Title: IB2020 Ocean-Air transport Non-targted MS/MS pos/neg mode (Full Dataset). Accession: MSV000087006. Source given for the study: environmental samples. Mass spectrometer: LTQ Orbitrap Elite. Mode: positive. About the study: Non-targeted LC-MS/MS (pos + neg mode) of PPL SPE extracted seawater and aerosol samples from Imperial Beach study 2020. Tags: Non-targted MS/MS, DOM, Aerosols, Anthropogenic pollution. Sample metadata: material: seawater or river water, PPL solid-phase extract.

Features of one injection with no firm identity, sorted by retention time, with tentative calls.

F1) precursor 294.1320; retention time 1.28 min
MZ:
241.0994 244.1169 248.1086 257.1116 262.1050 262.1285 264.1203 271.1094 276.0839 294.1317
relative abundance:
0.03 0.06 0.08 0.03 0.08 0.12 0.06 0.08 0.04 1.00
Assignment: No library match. Formula: undetermined. Mass differences fit CH2O to 264.1203, CH4O to 262.1050.

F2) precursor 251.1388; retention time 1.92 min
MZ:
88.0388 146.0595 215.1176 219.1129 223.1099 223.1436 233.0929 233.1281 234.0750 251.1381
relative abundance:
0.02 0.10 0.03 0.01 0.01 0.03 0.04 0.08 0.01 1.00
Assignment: Ion C13H19N2O3+, likely [M+H]+ of C13H18N2O3; structure open.
Peak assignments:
  m/z 251.1381 C13H19N2O3+ precursor
  m/z 233.1281 C13H17N2O2+ (loss of H2O)
  m/z 223.1436 C12H19N2O2+ (loss of CO)
  m/z 219.1129 C12H15N2O2+ (loss of CH4O)
  m/z 215.1176 C13H15N2O+ (loss of 2 H2O)
  m/z 146.0595 C9H8NO+
  m/z 88.0388 C3H6NO2+

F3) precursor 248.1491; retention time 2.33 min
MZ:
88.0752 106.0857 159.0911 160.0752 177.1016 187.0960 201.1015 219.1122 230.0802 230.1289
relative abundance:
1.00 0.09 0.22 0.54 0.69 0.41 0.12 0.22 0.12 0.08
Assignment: Ion C11H22NO5+, likely [M+H]+ of C11H21NO5; structure open. A better scan would help confirm this.
Peak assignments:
  m/z 187.0960 C9H15O4+ (loss of C2H7NO)
  m/z 160.0752 C10H10NO+ (loss of CH12O4)
  m/z 106.0857 C4H12NO2+
  m/z 88.0752 C4H10NO+
Ranked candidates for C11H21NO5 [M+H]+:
  7-[bis(2-hydroxyethyl)amino]-7-oxoheptanoic acid, O=C(O)CCCCCC(=O)N(CCO)CCO, p=7%
  O=C(O)CCCCCC(=O)OCCNCCO (in silico), p=5%
  none of these, p=88%

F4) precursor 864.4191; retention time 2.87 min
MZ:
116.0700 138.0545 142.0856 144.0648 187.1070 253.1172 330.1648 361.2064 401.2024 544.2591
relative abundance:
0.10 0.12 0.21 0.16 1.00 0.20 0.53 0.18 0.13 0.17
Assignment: Ion C36H62N7O17+, likely [M+H]+ of C36H61N7O17; structure open. Class: Carboxylic acids and derivatives.
Peak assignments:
  m/z 361.2064 C15H29N4O6+
  m/z 330.1648 C14H24N3O6+
  m/z 253.1172 C12H17N2O4+
  m/z 187.1070 C8H15N2O3+
  m/z 144.0648 C6H10NO3+
  m/z 142.0856 C7H12NO2+
  m/z 138.0545 C7H8NO2+
  m/z 116.0700 C5H10NO2+

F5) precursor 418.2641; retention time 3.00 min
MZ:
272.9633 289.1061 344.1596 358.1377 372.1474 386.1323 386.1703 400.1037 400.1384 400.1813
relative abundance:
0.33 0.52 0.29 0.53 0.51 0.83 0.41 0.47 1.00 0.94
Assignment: The ion is C17H40NO10+. A better scan would help confirm this.

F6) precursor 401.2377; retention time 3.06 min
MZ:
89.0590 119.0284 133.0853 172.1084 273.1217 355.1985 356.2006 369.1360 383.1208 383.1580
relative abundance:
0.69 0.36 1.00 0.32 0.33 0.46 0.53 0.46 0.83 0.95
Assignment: The ion is C17H37O10+. A better scan would help confirm this.

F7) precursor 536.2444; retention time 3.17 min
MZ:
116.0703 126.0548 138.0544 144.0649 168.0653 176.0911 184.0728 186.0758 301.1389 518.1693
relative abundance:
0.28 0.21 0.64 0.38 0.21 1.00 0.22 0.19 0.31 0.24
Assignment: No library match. Formula: undetermined. By mass alone: 168.0653 C8H10NO3+, 144.0649 C6H10NO3+, 138.0544 C7H8NO2+, 126.0548 C6H8NO2+, 116.0703 C5H10NO2+.

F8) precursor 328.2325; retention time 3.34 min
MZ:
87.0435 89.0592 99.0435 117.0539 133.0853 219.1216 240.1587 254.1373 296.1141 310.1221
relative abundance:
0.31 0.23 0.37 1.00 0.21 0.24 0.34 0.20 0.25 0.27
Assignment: Ion formula probably C14H34NO7+. A better scan would help confirm this.

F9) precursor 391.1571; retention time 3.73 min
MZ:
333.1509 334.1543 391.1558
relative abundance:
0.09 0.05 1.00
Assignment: Ion C15H28NaO10+, likely [M+Na]+ of C15H28O10; structure open.
Peak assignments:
  m/z 391.1558 C15H28NaO10+ precursor
  m/z 333.1509 C13H26NaO8+ (loss of C2H2O2)
Ranked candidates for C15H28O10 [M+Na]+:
  COC(=O)COCCOCCOCCOCCOCCOCC(=O)O, p=43%
  none of these, p=57%

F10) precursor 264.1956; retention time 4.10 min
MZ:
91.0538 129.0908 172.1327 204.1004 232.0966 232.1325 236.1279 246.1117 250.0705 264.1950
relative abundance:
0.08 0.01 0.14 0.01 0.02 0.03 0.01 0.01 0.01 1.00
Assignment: Ion formula probably C16H26NO2+.
Peak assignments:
  m/z 264.1950 C16H26NO2+ precursor
  m/z 172.1327 C9H18NO2+ (loss of C7H8)
  m/z 129.0908 C7H13O2+
  m/z 91.0538 C7H7+

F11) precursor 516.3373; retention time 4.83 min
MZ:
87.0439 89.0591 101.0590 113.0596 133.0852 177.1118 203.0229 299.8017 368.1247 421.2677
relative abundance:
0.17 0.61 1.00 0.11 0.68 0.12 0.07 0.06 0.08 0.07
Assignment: Ion formula probably C23H50NO11+.
Peak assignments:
  m/z 177.1118 C8H17O4+
  m/z 133.0852 C6H13O3+
  m/z 113.0596 C6H9O2+
  m/z 101.0590 C5H9O2+
  m/z 89.0591 C4H9O2+
  m/z 87.0439 C4H7O2+

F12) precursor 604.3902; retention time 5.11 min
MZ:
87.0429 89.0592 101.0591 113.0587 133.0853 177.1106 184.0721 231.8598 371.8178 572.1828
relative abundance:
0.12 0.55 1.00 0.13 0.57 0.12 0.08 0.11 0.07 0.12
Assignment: Ion formula probably C27H58NO13+.
Peak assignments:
  m/z 177.1106 C8H17O4+
  m/z 133.0853 C6H13O3+
  m/z 113.0587 C6H9O2+
  m/z 101.0591 C5H9O2+
  m/z 89.0592 C4H9O2+
  m/z 87.0429 C4H7O2+

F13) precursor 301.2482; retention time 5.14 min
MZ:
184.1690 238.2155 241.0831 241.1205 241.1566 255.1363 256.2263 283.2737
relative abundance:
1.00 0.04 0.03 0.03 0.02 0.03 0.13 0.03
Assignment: Ion formula probably C16H33N2O3+.
Peak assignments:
  m/z 256.2263 C15H30NO2+ (loss of CH3NO)
  m/z 238.2155 C15H28NO+ (loss of CH5NO2)
  m/z 184.1690 C11H22NO+

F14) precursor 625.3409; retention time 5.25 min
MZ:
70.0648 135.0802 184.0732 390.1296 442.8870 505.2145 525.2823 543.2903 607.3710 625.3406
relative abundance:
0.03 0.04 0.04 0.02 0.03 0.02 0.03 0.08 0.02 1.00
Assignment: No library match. Formula: undetermined. By mass alone: 135.0802 C9H11O+, 70.0648 C4H8N+. Often a marker: 70.0648 (proline immonium); isomers are possible.

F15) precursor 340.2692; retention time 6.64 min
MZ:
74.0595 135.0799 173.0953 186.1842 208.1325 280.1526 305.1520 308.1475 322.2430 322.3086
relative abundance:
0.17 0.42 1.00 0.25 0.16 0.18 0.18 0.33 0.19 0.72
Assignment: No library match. Formula: undetermined. By mass alone: 135.0799 C9H11O+, 74.0595 C3H8NO+.

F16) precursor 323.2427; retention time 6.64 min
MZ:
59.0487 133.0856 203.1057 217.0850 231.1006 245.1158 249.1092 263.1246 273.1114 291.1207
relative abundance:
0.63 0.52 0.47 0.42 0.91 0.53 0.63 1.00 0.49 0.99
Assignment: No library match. Formula: undetermined. By mass alone: 133.0856 C6H13O3+, 59.0487 C3H7O+. Often a marker: 133.0856 (polyethylene glycol unit); isomers are possible.

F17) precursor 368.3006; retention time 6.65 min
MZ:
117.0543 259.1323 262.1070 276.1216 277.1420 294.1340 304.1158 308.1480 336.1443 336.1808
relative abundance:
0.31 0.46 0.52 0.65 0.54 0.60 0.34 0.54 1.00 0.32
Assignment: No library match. Formula: undetermined. By mass alone: 117.0543 C5H9O3+.

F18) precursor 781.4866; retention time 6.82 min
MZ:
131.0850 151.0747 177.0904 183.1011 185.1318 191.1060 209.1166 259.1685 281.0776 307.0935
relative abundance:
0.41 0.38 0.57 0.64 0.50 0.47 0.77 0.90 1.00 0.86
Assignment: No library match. Formula: undetermined. By mass alone: 151.0747 C9H11O2+, 131.0850 C10H11+.

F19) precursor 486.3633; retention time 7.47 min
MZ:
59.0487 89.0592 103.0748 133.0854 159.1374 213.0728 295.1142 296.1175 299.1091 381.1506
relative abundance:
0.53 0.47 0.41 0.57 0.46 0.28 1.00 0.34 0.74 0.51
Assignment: The ion is C23H52NO9+. A better scan would help confirm this.

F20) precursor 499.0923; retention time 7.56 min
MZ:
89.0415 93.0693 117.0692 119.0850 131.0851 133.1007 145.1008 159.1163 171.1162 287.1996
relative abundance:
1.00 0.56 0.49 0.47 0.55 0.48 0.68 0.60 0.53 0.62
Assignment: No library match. Formula: undetermined. By mass alone: 171.1162 C13H15+, 159.1163 C12H15+, 145.1008 C11H13+, 133.1007 C10H13+, 131.0851 C10H11+, 119.0850 C9H11+, 117.0692 C9H9+, 93.0693 C7H9+.

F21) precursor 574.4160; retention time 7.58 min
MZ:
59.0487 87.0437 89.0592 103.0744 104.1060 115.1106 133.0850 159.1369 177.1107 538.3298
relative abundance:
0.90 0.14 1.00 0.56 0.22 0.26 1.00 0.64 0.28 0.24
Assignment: Ion formula probably C27H60NO11+. This spectrum alone may not be enough to confirm it.
Peak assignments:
  m/z 177.1107 C8H17O4+
  m/z 159.1369 C9H19O2+
  m/z 133.0850 C6H13O3+
  m/z 115.1106 C7H15O+
  m/z 103.0744 C5H11O2+
  m/z 89.0592 C4H9O2+
  m/z 87.0437 C4H7O2+
  m/z 59.0487 C3H7O+

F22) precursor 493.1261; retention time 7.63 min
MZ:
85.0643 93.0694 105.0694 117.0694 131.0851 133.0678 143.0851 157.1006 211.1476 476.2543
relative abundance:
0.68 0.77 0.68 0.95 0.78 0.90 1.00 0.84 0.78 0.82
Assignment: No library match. Formula: undetermined. By mass alone: 157.1006 C12H13+, 143.0851 C11H11+, 131.0851 C10H11+, 117.0694 C9H9+, 105.0694 C8H9+, 93.0694 C7H9+, 85.0643 C5H9O+.

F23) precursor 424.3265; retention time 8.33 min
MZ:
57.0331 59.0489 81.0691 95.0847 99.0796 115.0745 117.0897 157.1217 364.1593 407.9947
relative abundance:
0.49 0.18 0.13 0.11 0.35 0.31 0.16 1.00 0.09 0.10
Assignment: [M+NH4]+ of C21H42O7; best candidate, uncertain: C=CCOCC(C)OCC(C)OCC(C)OCC(C)OCC(C)OCC(C)O. Class: Organooxygen compounds.
Peak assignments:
  m/z 157.1217 C9H17O2+
  m/z 117.0897 C6H13O2+
  m/z 115.0745 C6H11O2+
  m/z 99.0796 C6H11O+
  m/z 95.0847 C7H11+
  m/z 81.0691 C6H9+
  m/z 59.0489 C3H7O+
  m/z 57.0331 C3H5O+
Ranked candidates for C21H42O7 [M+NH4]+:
  C=CCOCC(C)OCC(C)OCC(C)OCC(C)OCC(C)OCC(C)O, p=58%
  C=CCOC(C)COC(C)COC(C)COC(C)COC(C)COC(C)CO (in silico), p=3%
  none of these, p=39%

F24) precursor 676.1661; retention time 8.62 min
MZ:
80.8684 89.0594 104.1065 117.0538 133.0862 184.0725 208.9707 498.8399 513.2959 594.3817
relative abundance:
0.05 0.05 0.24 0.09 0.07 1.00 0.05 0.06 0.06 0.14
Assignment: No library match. Formula: undetermined. By mass alone: 117.0538 C5H9O3+, 104.1065 C5H14NO+, 89.0594 C4H9O2+. Often a marker: 104.1065 (choline); isomers are possible.

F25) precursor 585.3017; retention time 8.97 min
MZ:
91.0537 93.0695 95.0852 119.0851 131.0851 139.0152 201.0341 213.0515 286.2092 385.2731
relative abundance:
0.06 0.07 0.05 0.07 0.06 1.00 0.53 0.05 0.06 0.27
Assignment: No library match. Formula: undetermined. By mass alone: 131.0851 C10H11+, 119.0851 C9H11+, 93.0695 C7H9+, 91.0537 C7H7+.

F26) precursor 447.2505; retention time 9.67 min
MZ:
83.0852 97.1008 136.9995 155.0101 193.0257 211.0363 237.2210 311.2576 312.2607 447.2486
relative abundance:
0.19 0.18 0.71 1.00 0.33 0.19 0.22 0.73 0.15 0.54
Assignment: Ion formula probably C22H40O7P+. Class: Glycerophospholipids.
Peak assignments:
  m/z 447.2486 C22H40O7P+ precursor
  m/z 311.2576 C19H35O3+
  m/z 237.2210 C16H29O+
  m/z 211.0363 C6H12O6P+
  m/z 193.0257 C6H10O5P+
  m/z 155.0101 C3H8O5P+
  m/z 136.9995 C3H6O4P+
  m/z 97.1008 C7H13+
  m/z 83.0852 C6H11+

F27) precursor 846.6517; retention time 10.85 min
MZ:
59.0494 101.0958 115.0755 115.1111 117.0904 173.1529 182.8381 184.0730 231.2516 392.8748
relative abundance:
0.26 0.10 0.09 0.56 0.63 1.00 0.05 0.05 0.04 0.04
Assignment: Ion C43H92NO14+, likely [M+NH4]+ of C43H88O14; structure open. Class: Organooxygen compounds.
Peak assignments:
  m/z 173.1529 C10H21O2+
  m/z 117.0904 C6H13O2+
  m/z 115.1111 C7H15O+
  m/z 115.0755 C6H11O2+
  m/z 101.0958 C6H13O+
  m/z 59.0494 C3H7O+
Ranked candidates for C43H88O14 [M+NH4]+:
  CCCCOCC(C)OCC(C)OCC(C)OCC(C)OCC(C)OCC(C)OCC(C)OCC(C)OCC(C)OCC(C)OCC(C)OCC(C)OCC(C)O (in silico), p=17%
  CCCCOC(C)COC(C)COC(C)COC(C)COC(C)COC(C)COC(C)COC(C)COC(C)COC(C)COC(C)COC(C)COC(C)CO, p=9%
  none of these, p=74%

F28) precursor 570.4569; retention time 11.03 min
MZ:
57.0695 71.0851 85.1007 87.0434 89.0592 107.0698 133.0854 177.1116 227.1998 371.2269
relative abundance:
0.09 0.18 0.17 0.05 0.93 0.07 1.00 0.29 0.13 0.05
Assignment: [M+NH4]+ of C29H60O9; a weak lead is CCCCCCCCCCCCCOCCOCCOCCOCCOCCOCCOCCOCCO or something close to it. Class: Organooxygen compounds.
Peak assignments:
  m/z 371.2269 C16H35O9+
  m/z 227.1998 C14H27O2+
  m/z 177.1116 C8H17O4+
  m/z 133.0854 C6H13O3+
  m/z 107.0698 C4H11O3+
  m/z 89.0592 C4H9O2+
  m/z 87.0434 C4H7O2+
  m/z 85.1007 C6H13+
  m/z 71.0851 C5H11+
  m/z 57.0695 C4H9+
Ranked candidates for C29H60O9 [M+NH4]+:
  CCCCCCCCCCCCCOCCOCCOCCOCCOCCOCCOCCOCCO, p=32%
  CC(C)CCCCCCCCCCOCCOCCOCCOCCOCCOCCOCCOCCO, p=10%
  none of these, p=58%

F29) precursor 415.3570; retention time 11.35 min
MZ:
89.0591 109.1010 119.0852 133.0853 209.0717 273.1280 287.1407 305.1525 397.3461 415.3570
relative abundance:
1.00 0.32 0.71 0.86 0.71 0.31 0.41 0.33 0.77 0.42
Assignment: Ion C28H47O2+, likely [M+H]+ of C28H46O2; structure open.
Peak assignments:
  m/z 415.3570 C28H47O2+ precursor
  m/z 397.3461 C28H45O+ (loss of H2O)
  m/z 119.0852 C9H11+
  m/z 109.1010 C8H13+

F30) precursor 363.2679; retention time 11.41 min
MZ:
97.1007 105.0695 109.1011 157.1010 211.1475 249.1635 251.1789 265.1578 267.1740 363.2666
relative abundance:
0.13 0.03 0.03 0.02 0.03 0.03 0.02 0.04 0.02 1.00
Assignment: Ion formula probably C26H35O+.
Peak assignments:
  m/z 363.2666 C26H35O+ precursor
  m/z 267.1740 C19H23O+ (loss of C7H12)
  m/z 265.1578 C19H21O+ (loss of C7H14)
  m/z 251.1789 C19H23+
  m/z 249.1635 C19H21+
  m/z 211.1475 C16H19+
  m/z 157.1010 C12H13+
  m/z 109.1011 C8H13+
  m/z 105.0695 C8H9+
  m/z 97.1007 C7H13+

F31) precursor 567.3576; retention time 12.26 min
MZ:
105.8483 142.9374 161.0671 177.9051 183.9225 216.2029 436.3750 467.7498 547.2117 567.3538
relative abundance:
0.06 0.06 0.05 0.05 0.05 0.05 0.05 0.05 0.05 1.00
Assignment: Ion formula probably C33H53NaO4P+. Another ion of the same compound would help confirm this.
